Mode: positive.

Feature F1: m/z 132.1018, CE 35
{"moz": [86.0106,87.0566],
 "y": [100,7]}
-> Ion formula C6H14NO2+; adduct and structure open. Some main peaks are unassigned, so the spectrum may be mixed. RT = 739 s

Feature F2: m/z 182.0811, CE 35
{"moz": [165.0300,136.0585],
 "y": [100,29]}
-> Tentative composition C9H12NO3+. This scan alone may not settle the call. Some main peaks are unassigned, so the spectrum may be mixed. RT = 740 s

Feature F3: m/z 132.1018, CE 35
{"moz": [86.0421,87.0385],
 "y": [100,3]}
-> Tentative composition C6H14NO2+. Some main peaks are unassigned, so the spectrum may be mixed. RT = 740 s

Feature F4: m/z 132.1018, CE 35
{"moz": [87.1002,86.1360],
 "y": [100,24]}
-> Ion formula C6H14NO2+; adduct and structure open. This scan alone may not settle the call. Some main peaks are unassigned, so the spectrum may be mixed. RT = 741 s

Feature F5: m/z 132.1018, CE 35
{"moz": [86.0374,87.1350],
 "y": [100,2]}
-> Ion formula C6H14NO2+; adduct and structure open. This scan alone may not settle the call. RT = 742 s

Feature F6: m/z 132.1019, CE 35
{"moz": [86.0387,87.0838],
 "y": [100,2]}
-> Ion formula C6H14NO2+; adduct and structure open. This scan alone may not settle the call. Some main peaks are unassigned, so the spectrum may be mixed. RT = 743 s

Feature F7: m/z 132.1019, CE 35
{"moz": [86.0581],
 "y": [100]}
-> Ion formula C6H14NO2+; adduct and structure open. Some main peaks are unassigned, so the spectrum may be mixed. RT = 745 s

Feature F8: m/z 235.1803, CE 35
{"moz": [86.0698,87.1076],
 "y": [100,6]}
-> Tentative composition C14H23N2O+. Some main peaks are unassigned, so the spectrum may be mixed. RT = 745 s

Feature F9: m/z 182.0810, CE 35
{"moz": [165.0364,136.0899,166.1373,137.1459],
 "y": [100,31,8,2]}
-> Tentative composition C9H12NO3+. This scan alone may not settle the call. Some main peaks are unassigned, so the spectrum may be mixed. RT = 746 s

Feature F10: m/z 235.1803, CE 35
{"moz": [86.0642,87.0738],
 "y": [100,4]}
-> Tentative composition C14H23N2O+. Some main peaks are unassigned, so the spectrum may be mixed. RT = 746 s

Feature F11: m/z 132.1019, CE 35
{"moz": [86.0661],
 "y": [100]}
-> Tentative composition C6H14NO2+. Some main peaks are unassigned, so the spectrum may be mixed. RT = 747 s

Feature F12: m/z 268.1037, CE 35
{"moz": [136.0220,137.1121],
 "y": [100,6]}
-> Likely Adenosine, Nc1ncnc2c1ncn2C1OC(CO)C(O)C1O (C10H13N5O4, [M+H]+). This scan alone may not settle the call. RT = 749 s.
Ranked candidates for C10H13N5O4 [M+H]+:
- 0.76 Adenosine, Nc1ncnc2c1ncn2C1OC(CO)C(O)C1O
- 0.24 something else

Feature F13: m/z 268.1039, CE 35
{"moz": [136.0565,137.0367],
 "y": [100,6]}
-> Ion formula C10H14N5O4+; adduct and structure open. This scan alone may not settle the call. Some main peaks are unassigned, so the spectrum may be mixed. RT = 750 s

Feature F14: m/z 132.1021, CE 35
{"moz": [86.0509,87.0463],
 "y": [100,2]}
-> Ion formula C6H14NO2+; adduct and structure open. Some main peaks are unassigned, so the spectrum may be mixed. RT = 751 s

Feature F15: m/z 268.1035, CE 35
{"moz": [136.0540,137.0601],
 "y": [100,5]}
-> Ion formula C10H14N5O4+; adduct and structure open. This scan alone may not settle the call. Some main peaks are unassigned, so the spectrum may be mixed. RT = 752 s

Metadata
Organism listed for the study: Cucurbita maxima
Mass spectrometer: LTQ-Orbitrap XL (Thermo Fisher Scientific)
Run details: tissue: fruit; organism: Cucurbita maxima; treatment: boiled; isolate: KDRI2022_SE67_CM0001
Study: LC-MS analysis of boiled squash
Accession: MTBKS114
